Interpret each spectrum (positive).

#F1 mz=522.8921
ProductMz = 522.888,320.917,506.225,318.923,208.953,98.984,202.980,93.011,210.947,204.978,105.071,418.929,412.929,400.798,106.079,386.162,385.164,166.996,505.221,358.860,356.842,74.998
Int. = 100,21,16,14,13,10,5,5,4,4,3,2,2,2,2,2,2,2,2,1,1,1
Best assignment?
Reads as inorganic or metal-containing ion. Retention 59 s.

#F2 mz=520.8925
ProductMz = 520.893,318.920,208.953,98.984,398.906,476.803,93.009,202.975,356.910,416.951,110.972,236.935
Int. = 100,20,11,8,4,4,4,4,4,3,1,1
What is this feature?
Reads as inorganic or metal-containing ion. Retention 61 s.

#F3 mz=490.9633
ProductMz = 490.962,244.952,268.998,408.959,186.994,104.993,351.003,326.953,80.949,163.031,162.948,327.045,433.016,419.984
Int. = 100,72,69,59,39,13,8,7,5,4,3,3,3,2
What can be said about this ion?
Probably not a sample metabolite as such: salt cluster ion, C10H15O10ClNa7+. Retention 21 s.

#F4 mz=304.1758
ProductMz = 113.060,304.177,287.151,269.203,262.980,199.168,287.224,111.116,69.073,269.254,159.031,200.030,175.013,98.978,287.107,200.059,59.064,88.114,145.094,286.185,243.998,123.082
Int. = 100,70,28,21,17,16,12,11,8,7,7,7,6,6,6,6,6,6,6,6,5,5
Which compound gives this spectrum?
Tentative composition C15H22N5O2+. The call may need more than this one scan. Retention 66 s.
Ranked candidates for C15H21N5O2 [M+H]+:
N=C(N)NCCCC1NC(=O)C(Cc2ccccc2)NC1=O (55%)
not listed (45%)
Peak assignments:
111.116 C8H15+ (loss of C7H7N5O2)
113.060 C6H9O2+ (loss of C9H13N5)
287.151 C15H19N4O2+ (loss of NH3)
304.177 C15H22N5O2+ (precursor)

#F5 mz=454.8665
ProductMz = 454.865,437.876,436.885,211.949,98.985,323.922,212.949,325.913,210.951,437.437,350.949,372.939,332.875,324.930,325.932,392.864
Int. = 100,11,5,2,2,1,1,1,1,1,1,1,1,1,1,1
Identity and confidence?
Reads as inorganic or metal-containing ion. Retention 49 s.

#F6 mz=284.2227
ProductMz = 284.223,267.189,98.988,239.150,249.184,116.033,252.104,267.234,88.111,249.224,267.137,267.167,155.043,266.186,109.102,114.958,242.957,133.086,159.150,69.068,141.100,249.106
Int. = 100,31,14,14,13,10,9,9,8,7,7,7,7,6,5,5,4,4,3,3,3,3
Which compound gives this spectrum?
By mass alone: 133.086 C6H13O3+, 109.102 C8H13+, 88.111 C5H14N+. Formula: undetermined. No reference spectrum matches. Retention 69 s.

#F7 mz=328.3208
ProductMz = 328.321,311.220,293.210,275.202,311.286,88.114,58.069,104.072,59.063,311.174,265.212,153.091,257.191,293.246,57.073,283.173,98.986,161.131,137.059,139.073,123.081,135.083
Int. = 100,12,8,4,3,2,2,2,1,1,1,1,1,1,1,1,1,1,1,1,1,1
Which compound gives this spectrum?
Tentative composition C20H42NO2+. Retention 92 s.

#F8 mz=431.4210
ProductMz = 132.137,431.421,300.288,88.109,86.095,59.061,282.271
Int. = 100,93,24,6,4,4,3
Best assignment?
By mass alone: 132.137 C7H18NO+. Tentative formulas, best first: C25H55N2O3+ (70% of fragment height). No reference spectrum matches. Retention 84 s.

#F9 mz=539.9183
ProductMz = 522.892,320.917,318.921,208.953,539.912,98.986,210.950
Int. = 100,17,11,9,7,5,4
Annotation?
Reads as inorganic or metal-containing ion. Retention 62 s.

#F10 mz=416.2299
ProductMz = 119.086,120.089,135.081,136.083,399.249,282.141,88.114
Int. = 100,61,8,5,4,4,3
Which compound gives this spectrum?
By mass alone: 135.081 C9H11O+, 119.086 C9H11+. Formula: undetermined. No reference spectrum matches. Retention 40 s.

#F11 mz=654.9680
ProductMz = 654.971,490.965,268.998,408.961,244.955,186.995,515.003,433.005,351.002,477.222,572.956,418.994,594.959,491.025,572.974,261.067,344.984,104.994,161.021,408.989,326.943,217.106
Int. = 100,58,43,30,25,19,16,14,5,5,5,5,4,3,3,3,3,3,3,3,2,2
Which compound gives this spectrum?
Probably not a sample metabolite as such: salt cluster ion, C14H21O14ClNa9+. Retention 22 s.

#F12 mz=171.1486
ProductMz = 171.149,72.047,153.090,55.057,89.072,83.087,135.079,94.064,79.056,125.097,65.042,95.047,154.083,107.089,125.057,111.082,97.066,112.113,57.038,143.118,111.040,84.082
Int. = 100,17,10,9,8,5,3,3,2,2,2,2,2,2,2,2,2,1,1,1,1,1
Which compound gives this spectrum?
Likely formula C9H18N2O ([M+H]+, ion C9H19N2O+). Retention 17 s.

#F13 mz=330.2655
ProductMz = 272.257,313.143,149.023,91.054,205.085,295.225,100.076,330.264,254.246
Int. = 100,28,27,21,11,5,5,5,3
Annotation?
By mass alone: 91.054 C7H7+. Tentative formulas, best first: C18H36NO4+ (66% of fragment height). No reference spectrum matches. Retention 51 s.

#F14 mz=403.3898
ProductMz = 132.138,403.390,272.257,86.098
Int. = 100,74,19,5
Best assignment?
By mass alone: 132.138 C7H18NO+. Tentative formulas, best first: C23H51N2O3+ (68% of fragment height). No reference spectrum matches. Retention 54 s.

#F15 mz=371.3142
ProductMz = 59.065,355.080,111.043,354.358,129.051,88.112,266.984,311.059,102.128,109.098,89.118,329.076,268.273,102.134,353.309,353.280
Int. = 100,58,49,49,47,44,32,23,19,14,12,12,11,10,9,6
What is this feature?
By mass alone: 102.128 C6H16N+, 88.112 C5H14N+. Formula: undetermined. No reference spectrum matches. Retention 84 s.

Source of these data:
Study design: Glioblastoma stem-like cells (GSC 8-11) were transduced with lentiviral shRNA against ACADM (two hairpins) or a scrambled control to see how lipid levels change when ACADM is knocked down. Each sample was split into four replicates for lipidomics.
Material: standard lipid mix
Run type: standard
Data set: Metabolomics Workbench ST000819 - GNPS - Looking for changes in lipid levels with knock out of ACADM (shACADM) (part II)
Keywords: Metabolomics Workbench, ST000819, MS analysis
